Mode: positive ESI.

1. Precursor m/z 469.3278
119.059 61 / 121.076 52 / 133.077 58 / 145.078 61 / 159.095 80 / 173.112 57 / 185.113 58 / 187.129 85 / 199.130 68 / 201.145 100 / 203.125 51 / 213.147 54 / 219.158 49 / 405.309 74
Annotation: Low-mass fragments fit 121.076 C7H9N2+. Retention time: 4.0 min.

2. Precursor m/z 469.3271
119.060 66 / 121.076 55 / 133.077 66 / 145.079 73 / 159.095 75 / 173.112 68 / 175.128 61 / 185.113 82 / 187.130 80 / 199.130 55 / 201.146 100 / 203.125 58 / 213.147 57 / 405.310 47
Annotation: Precursor loses CH2O2 + H2O to 405.310. Low-mass fragments fit 121.076 C7H9N2+. Retention time: 4.0 min.

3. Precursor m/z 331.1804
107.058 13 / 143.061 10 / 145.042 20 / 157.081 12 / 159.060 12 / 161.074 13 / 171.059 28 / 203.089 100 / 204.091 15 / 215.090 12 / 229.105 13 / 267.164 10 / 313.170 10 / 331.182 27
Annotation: Candidate ion formulas, none certain: C14H27N4O3S+ (score 0.08, explains 38%). Precursor loses H2O to 313.170. Retention time: 4.0 min.

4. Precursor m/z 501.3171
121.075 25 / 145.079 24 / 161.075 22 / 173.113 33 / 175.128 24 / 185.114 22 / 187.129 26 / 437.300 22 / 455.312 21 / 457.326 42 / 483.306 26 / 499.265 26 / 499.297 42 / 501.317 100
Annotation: Precursor loses H2O to 483.306, CO2 to 457.326, CH2O2 + H2O to 437.300. Retention time: 4.0 min.

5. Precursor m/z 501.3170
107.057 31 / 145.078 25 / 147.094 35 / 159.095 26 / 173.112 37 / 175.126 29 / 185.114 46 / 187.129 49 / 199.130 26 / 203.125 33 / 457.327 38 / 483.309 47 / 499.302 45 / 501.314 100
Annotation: Precursor loses CO2 to 457.327. Retention time: 4.1 min.

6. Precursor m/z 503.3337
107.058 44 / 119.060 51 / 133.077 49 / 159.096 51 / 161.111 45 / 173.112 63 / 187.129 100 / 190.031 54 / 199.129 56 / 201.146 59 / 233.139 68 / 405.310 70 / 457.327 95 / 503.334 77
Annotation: Precursor loses CH2O2 to 457.327. Retention time: 4.1 min.

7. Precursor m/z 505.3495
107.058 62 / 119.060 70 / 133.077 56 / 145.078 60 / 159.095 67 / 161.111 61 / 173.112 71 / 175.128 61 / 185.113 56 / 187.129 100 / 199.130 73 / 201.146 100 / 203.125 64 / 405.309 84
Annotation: Not annotated. Retention time: 4.2 min.

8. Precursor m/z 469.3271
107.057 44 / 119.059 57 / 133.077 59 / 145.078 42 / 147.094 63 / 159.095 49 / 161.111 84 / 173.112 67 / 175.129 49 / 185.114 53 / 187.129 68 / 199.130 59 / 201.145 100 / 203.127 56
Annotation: Not annotated. Retention time: 4.2 min.

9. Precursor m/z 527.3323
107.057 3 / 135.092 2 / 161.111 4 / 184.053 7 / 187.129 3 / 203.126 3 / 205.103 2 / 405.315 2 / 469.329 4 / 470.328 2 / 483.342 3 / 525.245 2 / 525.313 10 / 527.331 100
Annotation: Precursor loses CO2 to 483.342. Retention time: 4.2 min.

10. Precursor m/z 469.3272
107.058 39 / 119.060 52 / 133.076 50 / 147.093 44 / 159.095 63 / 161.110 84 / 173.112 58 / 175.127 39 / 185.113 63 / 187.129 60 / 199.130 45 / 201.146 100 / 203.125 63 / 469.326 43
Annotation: Low-mass fragments fit 133.076 C8H9N2+. Retention time: 4.2 min.

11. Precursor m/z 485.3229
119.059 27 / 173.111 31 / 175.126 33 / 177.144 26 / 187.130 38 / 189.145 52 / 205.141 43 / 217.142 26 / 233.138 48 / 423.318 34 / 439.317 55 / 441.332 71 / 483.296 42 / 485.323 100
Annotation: Precursor loses CO2 to 441.332, CH2O2 to 439.317. Retention time: 4.6 min.

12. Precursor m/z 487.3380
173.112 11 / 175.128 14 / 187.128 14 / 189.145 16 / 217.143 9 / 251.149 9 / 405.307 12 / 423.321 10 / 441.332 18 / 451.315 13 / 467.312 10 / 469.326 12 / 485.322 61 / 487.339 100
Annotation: Precursor loses H2O to 469.326, 2 H2O to 451.315, CH2O2 to 441.332, CH2O2 + H2O to 423.321. Retention time: 4.6 min.

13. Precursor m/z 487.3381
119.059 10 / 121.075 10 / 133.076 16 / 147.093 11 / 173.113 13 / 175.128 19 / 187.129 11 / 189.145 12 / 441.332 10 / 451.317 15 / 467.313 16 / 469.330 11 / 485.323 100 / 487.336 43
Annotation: Candidate ion formulas, none certain: C25H47N2O7+ (score 0.47, explains 49%). Precursor loses 2 H2O to 451.317. Low-mass fragments fit 133.076 C8H9N2+. Retention time: 4.6 min.

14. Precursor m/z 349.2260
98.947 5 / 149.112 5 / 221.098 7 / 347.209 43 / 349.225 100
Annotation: Ion formula probably C21H30N2NaO+. Retention time: 4.9 min.

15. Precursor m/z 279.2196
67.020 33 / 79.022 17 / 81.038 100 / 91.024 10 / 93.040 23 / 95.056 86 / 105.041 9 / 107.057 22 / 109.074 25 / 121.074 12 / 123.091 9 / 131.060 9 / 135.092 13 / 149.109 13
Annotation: Low-mass fragments fit 135.092 C8H11N2+. Retention time: 5.0 min.

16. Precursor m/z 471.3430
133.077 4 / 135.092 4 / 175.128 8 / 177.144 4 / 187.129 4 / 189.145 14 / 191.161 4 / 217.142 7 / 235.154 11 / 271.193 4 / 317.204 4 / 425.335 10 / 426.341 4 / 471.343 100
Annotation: Unknown. Retention time: 5.1 min.

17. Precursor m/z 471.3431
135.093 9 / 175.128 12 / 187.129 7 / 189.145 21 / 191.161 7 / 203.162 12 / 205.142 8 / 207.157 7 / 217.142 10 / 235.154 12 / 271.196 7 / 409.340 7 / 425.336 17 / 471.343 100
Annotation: Precursor loses CH2O2 to 425.336. Retention time: 5.2 min.

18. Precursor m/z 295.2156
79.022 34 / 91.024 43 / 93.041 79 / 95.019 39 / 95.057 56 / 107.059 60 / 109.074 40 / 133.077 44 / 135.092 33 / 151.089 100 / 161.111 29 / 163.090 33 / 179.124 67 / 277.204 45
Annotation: Precursor loses H2O to 277.204. Retention time: 5.2 min.

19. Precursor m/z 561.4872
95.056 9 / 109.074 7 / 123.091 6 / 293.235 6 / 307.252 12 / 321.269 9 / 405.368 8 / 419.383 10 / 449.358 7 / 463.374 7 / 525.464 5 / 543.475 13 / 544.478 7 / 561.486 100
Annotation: Precursor loses H2O to 543.475. Retention time: 5.3 min.

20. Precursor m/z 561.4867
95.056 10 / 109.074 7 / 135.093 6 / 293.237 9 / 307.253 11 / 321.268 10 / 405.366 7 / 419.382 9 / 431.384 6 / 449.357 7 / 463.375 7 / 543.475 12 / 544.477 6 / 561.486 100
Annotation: Precursor loses H2O to 543.475. Retention time: 5.3 min.

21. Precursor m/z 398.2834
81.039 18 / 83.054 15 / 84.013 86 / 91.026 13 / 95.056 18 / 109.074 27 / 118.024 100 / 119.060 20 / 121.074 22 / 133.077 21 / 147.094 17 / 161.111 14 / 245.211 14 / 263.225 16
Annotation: Low-mass fragments fit 119.060 C7H7N2+. Retention time: 5.3 min.

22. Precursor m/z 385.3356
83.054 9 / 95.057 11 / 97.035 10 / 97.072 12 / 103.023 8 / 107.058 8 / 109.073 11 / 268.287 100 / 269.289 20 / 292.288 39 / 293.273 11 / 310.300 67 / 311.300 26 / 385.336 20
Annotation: No annotation. Retention time: 5.4 min.

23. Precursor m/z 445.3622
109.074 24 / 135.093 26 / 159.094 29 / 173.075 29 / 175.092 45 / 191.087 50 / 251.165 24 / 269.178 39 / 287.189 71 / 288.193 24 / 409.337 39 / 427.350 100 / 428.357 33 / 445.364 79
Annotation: Precursor loses H2O to 427.350. Retention time: 5.5 min.

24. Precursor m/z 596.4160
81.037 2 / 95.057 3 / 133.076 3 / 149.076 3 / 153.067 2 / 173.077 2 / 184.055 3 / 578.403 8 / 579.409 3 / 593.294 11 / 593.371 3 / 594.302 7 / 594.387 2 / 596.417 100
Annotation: Precursor loses H2O to 578.403. Low-mass fragments fit 133.076 C8H9N2+. Retention time: 5.6 min.

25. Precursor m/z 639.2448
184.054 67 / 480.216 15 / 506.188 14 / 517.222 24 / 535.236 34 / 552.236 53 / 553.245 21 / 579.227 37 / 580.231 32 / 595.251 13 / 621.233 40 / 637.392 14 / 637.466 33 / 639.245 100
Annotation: Fragment formulas: 621.233 C35H33N4O7+, 553.245 C32H33N4O5+. Ion C35H35N4O8+, likely [M+H]+ of C35H34N4O8; structure open. Retention time: 5.6 min.

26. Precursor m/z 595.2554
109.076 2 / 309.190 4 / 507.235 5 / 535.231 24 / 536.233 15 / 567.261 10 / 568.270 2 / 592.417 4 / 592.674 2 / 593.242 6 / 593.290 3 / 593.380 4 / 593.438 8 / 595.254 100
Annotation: Ion formula probably C34H35N4O6+. A better scan would help confirm this. Retention time: 5.7 min.

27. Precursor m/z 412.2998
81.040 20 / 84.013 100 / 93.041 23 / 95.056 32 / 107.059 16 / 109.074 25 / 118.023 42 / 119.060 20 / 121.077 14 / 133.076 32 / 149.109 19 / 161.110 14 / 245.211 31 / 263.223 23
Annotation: Low-mass fragments fit 133.076 C8H9N2+, 119.060 C7H7N2+. Retention time: 5.9 min.

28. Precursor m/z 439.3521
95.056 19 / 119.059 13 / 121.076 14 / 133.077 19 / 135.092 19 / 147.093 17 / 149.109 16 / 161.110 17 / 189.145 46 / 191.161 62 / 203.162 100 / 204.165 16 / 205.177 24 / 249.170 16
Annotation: Low-mass fragments fit 133.077 C8H9N2+, 121.076 C7H9N2+. Retention time: 5.9 min.

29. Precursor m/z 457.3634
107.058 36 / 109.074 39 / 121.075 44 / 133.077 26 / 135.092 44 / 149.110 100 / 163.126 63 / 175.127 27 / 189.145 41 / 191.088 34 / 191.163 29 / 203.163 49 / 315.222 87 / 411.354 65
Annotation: Not annotated. Retention time: 5.9 min.

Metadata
Organism: Trachymyrmex septentrionalis and its fungal garden
MS platform: impact HD
This injection: latitude and longitude as deposited: 39.87 N, 74.53 W; material: fungus garden; extract: dichloromethane:methanol 2:1
Study: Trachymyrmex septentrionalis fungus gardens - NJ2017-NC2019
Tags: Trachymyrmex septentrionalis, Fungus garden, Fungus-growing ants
